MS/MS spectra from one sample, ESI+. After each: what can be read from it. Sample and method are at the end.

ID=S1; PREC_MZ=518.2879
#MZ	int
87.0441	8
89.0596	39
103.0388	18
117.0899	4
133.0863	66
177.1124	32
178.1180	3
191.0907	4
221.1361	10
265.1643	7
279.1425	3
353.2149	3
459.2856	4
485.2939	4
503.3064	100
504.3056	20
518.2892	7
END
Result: By mass alone: 133.0863 C6H13O3+, 103.0388 C4H7O3+, 89.0596 C4H9O2+, 87.0441 C4H7O2+. Commonly read as 133.0863 (polyethylene glycol unit), 89.0596 (polyethylene glycol unit), though other structures fit. No formula scored well. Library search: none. RT 181 s.

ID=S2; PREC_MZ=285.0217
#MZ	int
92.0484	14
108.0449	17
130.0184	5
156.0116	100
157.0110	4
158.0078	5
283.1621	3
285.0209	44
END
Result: [M+H]+ of C10H9ClN4O2S; best candidate, uncertain: Sulfachloropyridazine, Nc1ccc(S(=O)(=O)Nc2ccc(Cl)nn2)cc1. Likely class: Benzene and substituted derivatives. A better scan would help confirm this. RT 182 s.
Chance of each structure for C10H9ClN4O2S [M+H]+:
- Sulfachloropyridazine, Nc1ccc(S(=O)(=O)Nc2ccc(Cl)nn2)cc1, p=53%
- Sulfaclozine, Nc1ccc(S(=O)(=O)Nc2cncc(Cl)n2)cc1, p=33%
- sulfachlorpyrazine, Nc1ccc(S(=O)(=O)Nc2cnc(Cl)cn2)cc1, p=3%
- other, p=11%
Assigned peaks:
- 285.0209 = C10H10ClN4O2S+ precursor
- 156.0116 = C6H6NO2S+ (C4H4ClN3 lost)
- 108.0449 = C6H6NO+ (C4H4ClN3OS lost)
- 92.0484 = C6H6N+ (C4H4ClN3O2S lost)

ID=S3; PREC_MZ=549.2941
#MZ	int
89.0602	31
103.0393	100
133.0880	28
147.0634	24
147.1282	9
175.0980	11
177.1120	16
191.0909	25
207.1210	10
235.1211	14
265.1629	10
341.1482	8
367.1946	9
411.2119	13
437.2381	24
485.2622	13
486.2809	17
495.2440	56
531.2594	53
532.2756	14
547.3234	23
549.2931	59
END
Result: By mass alone: 103.0393 C4H7O3+, 89.0602 C4H9O2+. Commonly read as 89.0602 (polyethylene glycol unit), though other structures fit. Tentative formulas, best first: C25H46N2O9P+ 0.12. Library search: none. RT 183 s.

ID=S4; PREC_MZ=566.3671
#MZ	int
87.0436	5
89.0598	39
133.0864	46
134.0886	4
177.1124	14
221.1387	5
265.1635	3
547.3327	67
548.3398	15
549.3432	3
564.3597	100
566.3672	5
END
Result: By mass alone: 133.0864 C6H13O3+, 89.0598 C4H9O2+. Commonly read as 133.0864 (polyethylene glycol unit), 89.0598 (polyethylene glycol unit), though other structures fit. No formula scored well. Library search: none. RT 183 s.

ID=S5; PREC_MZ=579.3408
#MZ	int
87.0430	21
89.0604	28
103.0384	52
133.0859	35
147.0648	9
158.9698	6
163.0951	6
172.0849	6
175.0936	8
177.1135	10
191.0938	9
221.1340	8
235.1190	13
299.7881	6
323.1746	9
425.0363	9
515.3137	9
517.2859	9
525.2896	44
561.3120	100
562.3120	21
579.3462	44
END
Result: Precursor loses NH3 to 562.3120. By mass alone: 103.0384 C4H7O3+, 89.0604 C4H9O2+, 87.0430 C4H7O2+. Commonly read as 89.0604 (polyethylene glycol unit), though other structures fit. No formula scored well. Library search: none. RT 186 s.

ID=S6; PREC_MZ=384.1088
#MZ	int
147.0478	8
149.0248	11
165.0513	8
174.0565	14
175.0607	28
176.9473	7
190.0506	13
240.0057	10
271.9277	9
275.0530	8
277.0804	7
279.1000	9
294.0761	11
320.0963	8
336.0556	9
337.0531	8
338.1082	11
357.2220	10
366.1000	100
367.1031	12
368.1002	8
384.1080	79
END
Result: Ion C20H18NO7+, likely [M+H]+ of C20H17NO7; structure open. RT 191 s.

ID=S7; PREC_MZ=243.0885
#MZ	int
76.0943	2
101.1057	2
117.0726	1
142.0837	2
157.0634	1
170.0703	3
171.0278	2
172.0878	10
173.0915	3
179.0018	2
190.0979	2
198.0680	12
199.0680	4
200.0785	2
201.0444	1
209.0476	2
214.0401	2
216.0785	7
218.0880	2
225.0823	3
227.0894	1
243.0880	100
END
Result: Ion formula probably C12H11N4O2+. RT 198 s.

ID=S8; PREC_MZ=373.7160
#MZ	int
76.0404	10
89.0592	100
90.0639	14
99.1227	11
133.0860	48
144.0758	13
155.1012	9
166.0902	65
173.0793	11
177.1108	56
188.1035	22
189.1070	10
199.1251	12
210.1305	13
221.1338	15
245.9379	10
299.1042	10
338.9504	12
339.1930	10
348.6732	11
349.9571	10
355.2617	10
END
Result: By mass alone: 144.0758 C5H10N3O2+, 133.0860 C6H13O3+, 89.0592 C4H9O2+. Commonly read as 133.0860 (polyethylene glycol unit), 89.0592 (polyethylene glycol unit), though other structures fit. No formula scored well. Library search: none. RT 200 s.

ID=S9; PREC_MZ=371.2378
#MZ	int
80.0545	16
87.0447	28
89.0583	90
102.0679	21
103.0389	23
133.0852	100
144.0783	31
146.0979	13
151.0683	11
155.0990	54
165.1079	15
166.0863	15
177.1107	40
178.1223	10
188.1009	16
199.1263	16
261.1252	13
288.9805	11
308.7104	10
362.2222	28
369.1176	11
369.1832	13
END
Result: By mass alone: 103.0389 C4H7O3+, 87.0447 C4H7O2+. No formula scored well. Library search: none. RT 200 s.

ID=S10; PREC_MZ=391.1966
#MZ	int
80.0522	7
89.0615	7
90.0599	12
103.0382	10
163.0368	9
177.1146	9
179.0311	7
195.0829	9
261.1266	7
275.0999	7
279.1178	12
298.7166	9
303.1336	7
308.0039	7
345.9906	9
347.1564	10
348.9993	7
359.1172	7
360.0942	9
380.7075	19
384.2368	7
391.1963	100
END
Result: Ion formula probably C18H31O9+. Another ion of the same compound would help confirm this. RT 201 s.

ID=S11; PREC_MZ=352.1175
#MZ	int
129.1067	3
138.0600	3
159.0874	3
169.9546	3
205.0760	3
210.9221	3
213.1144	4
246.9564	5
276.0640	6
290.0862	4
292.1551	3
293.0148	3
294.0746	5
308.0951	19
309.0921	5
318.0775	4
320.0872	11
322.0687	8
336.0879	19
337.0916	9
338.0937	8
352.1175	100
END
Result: Ion C20H18NO5+, likely [M+H]+ of C20H17NO5; structure open. RT 202 s.

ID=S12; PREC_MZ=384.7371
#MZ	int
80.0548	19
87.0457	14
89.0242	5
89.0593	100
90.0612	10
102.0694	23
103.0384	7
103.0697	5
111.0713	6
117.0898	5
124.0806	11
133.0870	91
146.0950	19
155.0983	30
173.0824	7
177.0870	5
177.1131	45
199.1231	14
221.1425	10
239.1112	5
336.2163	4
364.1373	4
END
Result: By mass alone: 103.0384 C4H7O3+, 89.0593 C4H9O2+. Commonly read as 89.0593 (polyethylene glycol unit), though other structures fit. No formula scored well. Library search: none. RT 203 s.

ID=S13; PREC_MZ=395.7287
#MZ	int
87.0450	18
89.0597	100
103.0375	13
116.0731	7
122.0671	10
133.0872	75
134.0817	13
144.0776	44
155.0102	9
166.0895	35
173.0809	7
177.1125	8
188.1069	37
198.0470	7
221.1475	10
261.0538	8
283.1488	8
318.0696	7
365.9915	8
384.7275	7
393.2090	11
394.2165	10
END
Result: By mass alone: 134.0817 C5H12NO3+, 89.0597 C4H9O2+. Commonly read as 89.0597 (polyethylene glycol unit), though other structures fit. No formula scored well. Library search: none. RT 203 s.

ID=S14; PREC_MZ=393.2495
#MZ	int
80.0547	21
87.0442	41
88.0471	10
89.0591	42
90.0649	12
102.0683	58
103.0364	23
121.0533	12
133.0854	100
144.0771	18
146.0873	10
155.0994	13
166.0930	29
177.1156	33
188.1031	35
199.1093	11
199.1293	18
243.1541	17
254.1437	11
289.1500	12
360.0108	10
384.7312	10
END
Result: By mass alone: 89.0591 C4H9O2+, 87.0442 C4H7O2+. Commonly read as 89.0591 (polyethylene glycol unit), though other structures fit. Tentative formulas, best first: C20H33N4O4+ 0.11. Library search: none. RT 204 s.

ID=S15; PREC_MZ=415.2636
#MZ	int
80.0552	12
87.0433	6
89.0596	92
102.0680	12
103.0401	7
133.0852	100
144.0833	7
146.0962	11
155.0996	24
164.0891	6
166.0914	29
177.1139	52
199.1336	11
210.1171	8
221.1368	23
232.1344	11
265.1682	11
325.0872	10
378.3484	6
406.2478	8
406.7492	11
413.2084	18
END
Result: By mass alone: 146.0962 C10H12N+, 89.0596 C4H9O2+, 87.0433 C4H7O2+. Commonly read as 89.0596 (polyethylene glycol unit), though other structures fit. No formula scored well. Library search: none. RT 206 s.

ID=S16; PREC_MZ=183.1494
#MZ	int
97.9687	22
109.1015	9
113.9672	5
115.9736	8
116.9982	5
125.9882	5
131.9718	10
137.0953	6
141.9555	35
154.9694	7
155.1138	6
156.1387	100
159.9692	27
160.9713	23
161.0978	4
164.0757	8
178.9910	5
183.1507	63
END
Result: Precursor loses HCN to 156.1387. By mass alone: 156.1387 C9H18NO+, 109.1015 C8H13+. No formula scored well. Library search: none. RT 207 s.

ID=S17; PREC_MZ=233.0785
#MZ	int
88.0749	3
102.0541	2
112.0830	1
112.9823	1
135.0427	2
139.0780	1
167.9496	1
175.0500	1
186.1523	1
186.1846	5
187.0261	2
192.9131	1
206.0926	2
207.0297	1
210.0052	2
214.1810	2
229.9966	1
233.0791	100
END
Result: Ion formula probably C11H14NaO4+. A better scan would help confirm this. RT 209 s.

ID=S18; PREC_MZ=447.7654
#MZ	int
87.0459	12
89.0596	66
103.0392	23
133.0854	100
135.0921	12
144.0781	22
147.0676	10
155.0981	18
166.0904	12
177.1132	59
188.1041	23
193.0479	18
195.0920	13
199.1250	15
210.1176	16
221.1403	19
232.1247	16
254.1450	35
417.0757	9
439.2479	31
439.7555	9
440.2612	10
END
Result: By mass alone: 103.0392 C4H7O3+, 89.0596 C4H9O2+. Commonly read as 89.0596 (polyethylene glycol unit), though other structures fit. No formula scored well. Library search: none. RT 210 s.

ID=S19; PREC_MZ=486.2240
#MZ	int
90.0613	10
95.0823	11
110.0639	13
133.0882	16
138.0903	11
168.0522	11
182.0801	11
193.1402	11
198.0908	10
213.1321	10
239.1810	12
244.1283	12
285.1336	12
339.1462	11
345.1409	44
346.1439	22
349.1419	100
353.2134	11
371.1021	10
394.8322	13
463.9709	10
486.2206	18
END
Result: Ion formula probably C25H32N3O7+. A better scan would help confirm this. RT 217 s.
Assigned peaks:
- 486.2206 = C25H32N3O7+ precursor
- 349.1419 = C22H21O4+ (C3H11N3O3 lost)
- 285.1336 = C14H21O6+
- 244.1283 = C10H18N3O4+
- 198.0908 = C13H12NO+
- 182.0801 = C9H12NO3+
- 168.0522 = C7H8N2O3+•
- 138.0903 = C8H12NO+

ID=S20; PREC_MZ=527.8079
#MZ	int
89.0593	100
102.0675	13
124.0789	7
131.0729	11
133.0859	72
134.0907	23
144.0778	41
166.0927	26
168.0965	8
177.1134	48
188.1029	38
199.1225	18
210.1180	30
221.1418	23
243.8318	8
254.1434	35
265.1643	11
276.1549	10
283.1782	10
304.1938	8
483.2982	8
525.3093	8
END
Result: By mass alone: 133.0859 C6H13O3+, 89.0593 C4H9O2+. Commonly read as 133.0859 (polyethylene glycol unit), 89.0593 (polyethylene glycol unit), though other structures fit. No formula scored well. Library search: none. RT 218 s.

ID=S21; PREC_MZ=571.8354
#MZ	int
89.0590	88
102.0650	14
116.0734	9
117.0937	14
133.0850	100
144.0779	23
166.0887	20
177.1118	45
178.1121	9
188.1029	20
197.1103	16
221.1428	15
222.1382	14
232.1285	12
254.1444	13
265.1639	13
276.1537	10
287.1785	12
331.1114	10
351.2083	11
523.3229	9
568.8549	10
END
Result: By mass alone: 102.0650 C3H8N3O+, 89.0590 C4H9O2+. Commonly read as 89.0590 (polyethylene glycol unit), though other structures fit. No formula scored well. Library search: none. RT 223 s.

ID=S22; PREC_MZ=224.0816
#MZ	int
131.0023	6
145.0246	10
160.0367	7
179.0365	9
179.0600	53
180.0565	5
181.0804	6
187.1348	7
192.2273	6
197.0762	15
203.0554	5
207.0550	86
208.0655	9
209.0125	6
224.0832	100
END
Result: Precursor loses NH3 to 207.0550, CH3NO to 179.0600. Tentative formulas, best first: C13H10N3O+ 0.97. Top candidate: [M+H]+ of C13H9N3O. Assuming C13H10N3O+: fragments: 207.0550 C13H7N2O+, 179.0600 C12H7N2+. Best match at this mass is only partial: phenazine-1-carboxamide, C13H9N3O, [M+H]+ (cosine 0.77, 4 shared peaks). RT 225 s.

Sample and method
Species: Homo sapiens
Instrument: maXis
Study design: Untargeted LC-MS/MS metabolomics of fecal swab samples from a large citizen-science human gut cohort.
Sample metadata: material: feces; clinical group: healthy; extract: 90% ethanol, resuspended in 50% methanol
Title: AmericanGut3K dataset
